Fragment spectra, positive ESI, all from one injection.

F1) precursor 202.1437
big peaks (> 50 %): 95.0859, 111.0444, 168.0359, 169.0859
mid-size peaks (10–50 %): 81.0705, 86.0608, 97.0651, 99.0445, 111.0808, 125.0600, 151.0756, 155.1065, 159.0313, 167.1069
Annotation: Tentative composition C10H20NO3+. Eluted at 81 s.

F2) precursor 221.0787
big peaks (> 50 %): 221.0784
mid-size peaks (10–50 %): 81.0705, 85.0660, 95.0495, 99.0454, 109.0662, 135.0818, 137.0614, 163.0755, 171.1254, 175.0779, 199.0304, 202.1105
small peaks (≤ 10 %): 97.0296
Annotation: Tentative composition C10H14NaO4+. A better scan would help confirm this. Eluted at 82 s.

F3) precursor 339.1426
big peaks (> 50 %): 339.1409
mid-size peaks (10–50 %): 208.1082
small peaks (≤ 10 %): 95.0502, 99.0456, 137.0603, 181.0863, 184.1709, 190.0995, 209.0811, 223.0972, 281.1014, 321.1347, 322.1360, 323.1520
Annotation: Low-mass fragments fit 137.0603 C8H9O2+. Formula candidates: C15H24NaO7+ (score 0.25, explains 59%). Eluted at 77 s.

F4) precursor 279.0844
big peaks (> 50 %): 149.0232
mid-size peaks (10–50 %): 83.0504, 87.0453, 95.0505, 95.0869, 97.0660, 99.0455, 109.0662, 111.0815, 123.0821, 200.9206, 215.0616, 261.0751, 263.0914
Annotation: Losses from the precursor: H2O to 261.0751. Eluted at 75 s.

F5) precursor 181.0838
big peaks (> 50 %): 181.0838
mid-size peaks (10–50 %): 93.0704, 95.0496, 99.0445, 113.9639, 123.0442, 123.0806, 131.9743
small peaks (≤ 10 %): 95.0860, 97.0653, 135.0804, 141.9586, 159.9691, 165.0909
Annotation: Tentative composition C8H14NaO3+. This spectrum alone may not be enough to confirm it. Eluted at 74 s.

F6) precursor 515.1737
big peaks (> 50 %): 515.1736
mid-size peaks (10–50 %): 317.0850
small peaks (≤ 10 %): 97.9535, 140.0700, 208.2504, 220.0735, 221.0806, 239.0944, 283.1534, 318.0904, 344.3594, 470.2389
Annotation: Likely formula C21H32O13 ([M+Na]+, ion C21H32NaO13+). Eluted at 81 s.
Peak assignments: m/z 220.0735 C12H12O4+•; m/z 221.0806 C12H13O4+; m/z 283.1534 C15H23O5+; m/z 317.0850 C11H18NaO9+; m/z 515.1736 precursor

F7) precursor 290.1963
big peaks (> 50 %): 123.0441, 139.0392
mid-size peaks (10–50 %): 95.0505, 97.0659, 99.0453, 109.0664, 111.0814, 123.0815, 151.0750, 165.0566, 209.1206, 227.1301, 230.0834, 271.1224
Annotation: Tentative composition C14H28NO5+. A better scan would help confirm this. Eluted at 71 s.
Peak assignments: m/z 111.0814 C7H11O+; m/z 123.0441 C7H7O2+; m/z 139.0392 C7H7O3+; m/z 151.0750 C9H11O2+

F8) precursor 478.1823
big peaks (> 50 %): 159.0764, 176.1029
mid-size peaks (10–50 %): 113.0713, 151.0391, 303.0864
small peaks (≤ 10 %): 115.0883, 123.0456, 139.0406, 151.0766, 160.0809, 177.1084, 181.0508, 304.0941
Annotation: Low-mass fragments fit 159.0764 C6H11N2O3+, 113.0713 C5H9N2O+. Eluted at 73 s.

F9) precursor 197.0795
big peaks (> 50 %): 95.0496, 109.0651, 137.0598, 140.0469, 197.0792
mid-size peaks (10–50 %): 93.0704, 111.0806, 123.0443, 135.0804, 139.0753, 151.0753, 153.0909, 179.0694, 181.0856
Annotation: Losses from the precursor: H2O to 179.0694, CO2 to 153.0909, CH2O2 to 151.0753, C2H4O2 to 137.0598. Low-mass fragments fit 123.0443 C7H7O2+, 111.0806 C7H11O+, 109.0651 C7H9O+, 95.0496 C6H7O+, 93.0704 C7H9+. Eluted at 75 s.

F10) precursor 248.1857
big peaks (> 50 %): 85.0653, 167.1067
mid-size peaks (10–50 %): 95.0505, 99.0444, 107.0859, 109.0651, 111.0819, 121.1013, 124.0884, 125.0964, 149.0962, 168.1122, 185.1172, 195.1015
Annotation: Likely formula C12H22O4 ([M+NH4]+, ion C12H26NO4+). Eluted at 83 s.
Peak assignments: m/z 85.0653 C5H9O+; m/z 99.0444 C5H7O2+; m/z 107.0859 C8H11+; m/z 109.0651 C7H9O+; m/z 167.1067 C10H15O2+; m/z 185.1172 C10H17O3+

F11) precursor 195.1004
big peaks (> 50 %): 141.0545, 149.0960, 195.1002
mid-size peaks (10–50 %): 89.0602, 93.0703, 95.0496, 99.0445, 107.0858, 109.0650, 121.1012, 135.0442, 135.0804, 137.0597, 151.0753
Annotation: Low-mass fragments fit 109.0650 C7H9O+, 107.0858 C8H11+, 99.0445 C5H7O2+, 95.0496 C6H7O+, 93.0703 C7H9+, 89.0602 C4H9O2+. Eluted at 93 s.

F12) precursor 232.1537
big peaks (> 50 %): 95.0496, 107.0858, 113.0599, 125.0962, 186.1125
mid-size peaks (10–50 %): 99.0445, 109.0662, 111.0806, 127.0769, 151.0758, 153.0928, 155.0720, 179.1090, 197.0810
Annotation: Ion formula C11H22NO4+; adduct and structure open. Eluted at 81 s.

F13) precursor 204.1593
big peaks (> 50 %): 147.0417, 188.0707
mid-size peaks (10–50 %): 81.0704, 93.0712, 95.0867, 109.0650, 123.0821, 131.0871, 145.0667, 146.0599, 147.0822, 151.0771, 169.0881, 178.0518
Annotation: Tentative composition C10H22NO3+. Much of the strong signal is not assigned to this ion. Eluted at 87 s.

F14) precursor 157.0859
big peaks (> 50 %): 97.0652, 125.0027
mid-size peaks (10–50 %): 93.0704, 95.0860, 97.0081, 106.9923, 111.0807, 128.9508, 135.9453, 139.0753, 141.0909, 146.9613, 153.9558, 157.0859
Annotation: Likely formula C8H12O3 ([M+H]+, ion C8H13O3+). Eluted at 78 s.

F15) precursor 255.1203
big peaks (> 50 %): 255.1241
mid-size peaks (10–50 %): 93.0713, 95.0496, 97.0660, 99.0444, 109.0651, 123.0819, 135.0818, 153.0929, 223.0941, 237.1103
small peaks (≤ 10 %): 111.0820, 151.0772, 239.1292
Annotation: Losses from the precursor: H2O to 237.1103, CH4O to 223.0941. Low-mass fragments fit 99.0444 C5H7O2+. Eluted at 80 s.

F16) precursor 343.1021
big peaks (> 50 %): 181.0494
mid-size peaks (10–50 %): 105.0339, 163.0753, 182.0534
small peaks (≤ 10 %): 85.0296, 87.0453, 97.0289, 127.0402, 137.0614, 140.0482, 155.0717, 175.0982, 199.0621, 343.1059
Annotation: Ion formula C15H19O9+; adduct and structure open. A better scan would help confirm this. Eluted at 71 s.
Ranked candidates for C15H20O10 [M+H-H2O]+: COc1cc(C(=O)OCC2OC(O)C(O)C(O)C2O)cc(OC)c1O 0.30; Benzoic acid + 1O, 2MeO, O-Hex, COc1cc(C(=O)OC2OC(CO)C(O)C(O)C2O)cc(OC)c1O 0.14; COc1cc(C(=O)OC2C(O)OC(CO)C(O)C2O)cc(OC)c1O 0.03; not listed 0.53
Peak assignments: m/z 97.0289 C5H5O2+; m/z 105.0339 C7H5O+; m/z 163.0753 C10H11O2+; m/z 181.0494 C9H9O4+; m/z 343.1059 precursor

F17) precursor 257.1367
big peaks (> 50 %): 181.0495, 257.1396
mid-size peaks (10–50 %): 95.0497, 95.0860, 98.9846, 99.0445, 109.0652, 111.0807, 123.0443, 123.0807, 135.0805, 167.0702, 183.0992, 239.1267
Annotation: Tentative composition C13H21O5+. Another ion of the same compound would help confirm this. Eluted at 94 s.
Peak assignments: m/z 95.0497 C6H7O+; m/z 95.0860 C7H11+; m/z 99.0445 C5H7O2+; m/z 109.0652 C7H9O+; m/z 111.0807 C7H11O+; m/z 123.0443 C7H7O2+; m/z 167.0702 C9H11O3+; m/z 257.1396 precursor

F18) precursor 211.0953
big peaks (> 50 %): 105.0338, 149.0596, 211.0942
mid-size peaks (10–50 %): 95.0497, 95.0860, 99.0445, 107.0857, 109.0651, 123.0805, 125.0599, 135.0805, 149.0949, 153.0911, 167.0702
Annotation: Low-mass fragments fit 125.0599 C7H9O2+, 109.0651 C7H9O+, 107.0857 C8H11+, 99.0445 C5H7O2+, 95.0860 C7H11+, 95.0497 C6H7O+. Eluted at 72 s.

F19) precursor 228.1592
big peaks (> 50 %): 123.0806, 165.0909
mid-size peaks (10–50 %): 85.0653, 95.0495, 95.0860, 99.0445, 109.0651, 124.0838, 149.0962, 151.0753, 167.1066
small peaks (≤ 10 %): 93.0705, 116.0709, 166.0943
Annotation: Likely formula C12H18O3 ([M+NH4]+, ion C12H22NO3+). Eluted at 85 s.
Ranked candidates for C12H18O3 [M+NH4]+: Jasmonic acid, CCC=CCC1C(=O)CCC1CC(=O)O 0.10; not listed 0.90
Peak assignments: m/z 85.0653 C5H9O+; m/z 93.0705 C7H9+; m/z 95.0495 C6H7O+; m/z 95.0860 C7H11+; m/z 99.0445 C5H7O2+; m/z 109.0651 C7H9O+; m/z 151.0753 C9H11O2+; m/z 165.0909 C10H13O2+; m/z 167.1066 C10H15O2+

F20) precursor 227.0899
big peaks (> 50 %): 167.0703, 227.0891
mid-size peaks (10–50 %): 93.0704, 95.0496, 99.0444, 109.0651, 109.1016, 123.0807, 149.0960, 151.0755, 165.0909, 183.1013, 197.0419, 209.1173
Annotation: Losses from the precursor: CO2 to 183.1013. Low-mass fragments fit 109.1016 C8H13+, 109.0651 C7H9O+, 99.0444 C5H7O2+, 95.0496 C6H7O+. Eluted at 93 s.

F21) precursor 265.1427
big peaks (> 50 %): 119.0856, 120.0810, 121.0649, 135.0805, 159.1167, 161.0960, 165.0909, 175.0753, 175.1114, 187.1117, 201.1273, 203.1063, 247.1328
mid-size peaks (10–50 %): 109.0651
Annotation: Losses from the precursor: H2O to 247.1328, CH2O2 + H2O to 201.1273, C6H10O4 to 119.0856. Low-mass fragments fit 159.1167 C12H15+, 121.0649 C8H9O+, 120.0810 C8H10N+, 119.0856 C9H11+, 109.0651 C7H9O+. Eluted at 93 s.

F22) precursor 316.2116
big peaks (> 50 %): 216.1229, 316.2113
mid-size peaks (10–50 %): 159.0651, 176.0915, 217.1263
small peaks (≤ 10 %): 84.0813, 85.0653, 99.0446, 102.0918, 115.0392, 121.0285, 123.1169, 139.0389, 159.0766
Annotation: [M+H]+ of C16H29NO5; best candidate, uncertain: COC(=O)CCC(=O)OCCN1C(C)(C)CC(O)CC1(C)C. Eluted at 91 s.
Ranked candidates for C16H29NO5 [M+H]+: COC(=O)CCC(=O)OCCN1C(C)(C)CC(O)CC1(C)C 0.64; C=C(CC(=O)OC)OOCCN1C(C)(C)CC(O)CC1(C)C 0.06; COC(=O)CCC(=O)OCCN1C(C)(C)CCC(O)C1(C)C 0.03; not listed 0.27
Peak assignments: m/z 84.0813 C5H10N+; m/z 85.0653 C5H9O+; m/z 99.0446 C5H7O2+; m/z 102.0918 C5H12NO+; m/z 115.0392 C5H7O3+; m/z 123.1169 C9H15+; m/z 139.0389 C7H7O3+; m/z 159.0651 C7H11O4+; m/z 176.0915 C7H14NO4+; m/z 216.1229 C10H18NO4+; m/z 316.2113 precursor

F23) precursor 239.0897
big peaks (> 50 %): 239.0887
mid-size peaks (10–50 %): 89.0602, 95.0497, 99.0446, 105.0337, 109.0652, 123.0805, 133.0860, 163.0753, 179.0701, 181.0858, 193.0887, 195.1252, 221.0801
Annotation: Losses from the precursor: H2O to 221.0801. Low-mass fragments fit 109.0652 C7H9O+, 99.0446 C5H7O2+, 95.0497 C6H7O+, 89.0602 C4H9O2+. Eluted at 79 s.

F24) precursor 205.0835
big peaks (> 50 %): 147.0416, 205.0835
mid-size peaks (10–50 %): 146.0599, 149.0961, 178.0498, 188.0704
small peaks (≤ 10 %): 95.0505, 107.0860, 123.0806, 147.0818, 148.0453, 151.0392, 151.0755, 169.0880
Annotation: Likely formula C10H14O3 ([M+Na]+, ion C10H14NaO3+). A better scan would help confirm this. Eluted at 79 s.
Peak assignments: m/z 107.0860 C8H11+; m/z 147.0416 C7H8NaO2+; m/z 151.0755 C9H11O2+; m/z 205.0835 precursor

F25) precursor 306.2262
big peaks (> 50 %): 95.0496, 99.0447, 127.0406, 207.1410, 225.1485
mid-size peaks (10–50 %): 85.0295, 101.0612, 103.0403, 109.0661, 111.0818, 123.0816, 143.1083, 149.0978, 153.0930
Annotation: Low-mass fragments fit 99.0447 C5H7O2+, 95.0496 C6H7O+. Eluted at 87 s.

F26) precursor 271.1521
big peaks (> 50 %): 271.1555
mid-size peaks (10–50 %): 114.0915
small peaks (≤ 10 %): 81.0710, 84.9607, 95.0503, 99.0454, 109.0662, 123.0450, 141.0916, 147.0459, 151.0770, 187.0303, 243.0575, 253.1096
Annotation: Low-mass fragments fit 114.0915 C6H12NO+. Eluted at 76 s.

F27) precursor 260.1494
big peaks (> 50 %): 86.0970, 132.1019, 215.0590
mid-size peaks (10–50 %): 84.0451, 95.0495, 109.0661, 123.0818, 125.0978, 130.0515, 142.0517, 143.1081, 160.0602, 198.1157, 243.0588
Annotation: Likely formula C12H21NO5 ([M+H]+, ion C12H22NO5+). Eluted at 76 s.

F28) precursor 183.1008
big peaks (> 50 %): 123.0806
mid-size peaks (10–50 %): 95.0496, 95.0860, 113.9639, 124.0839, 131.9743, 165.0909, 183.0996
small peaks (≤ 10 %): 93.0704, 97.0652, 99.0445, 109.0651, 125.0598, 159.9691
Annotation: Likely formula C10H14O3 ([M+H]+, ion C10H15O3+). Eluted at 80 s.
Peak assignments: m/z 93.0704 C7H9+; m/z 95.0496 C6H7O+; m/z 95.0860 C7H11+; m/z 97.0652 C6H9O+; m/z 99.0445 C5H7O2+; m/z 109.0651 C7H9O+; m/z 125.0598 C7H9O2+; m/z 165.0909 C10H13O2+; m/z 183.0996 precursor

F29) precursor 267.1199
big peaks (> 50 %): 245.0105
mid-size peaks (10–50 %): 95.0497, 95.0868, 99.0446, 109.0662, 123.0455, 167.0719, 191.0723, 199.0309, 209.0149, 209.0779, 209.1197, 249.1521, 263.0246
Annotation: Low-mass fragments fit 99.0446 C5H7O2+, 95.0497 C6H7O+. Eluted at 85 s.

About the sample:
Listed for the study as a whole: Homo sapiens, environmental samples
Instrument: Orbitrap (Q-Exactive)
Study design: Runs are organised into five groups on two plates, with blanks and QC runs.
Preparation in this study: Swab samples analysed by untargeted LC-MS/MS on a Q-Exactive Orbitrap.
Material: swab
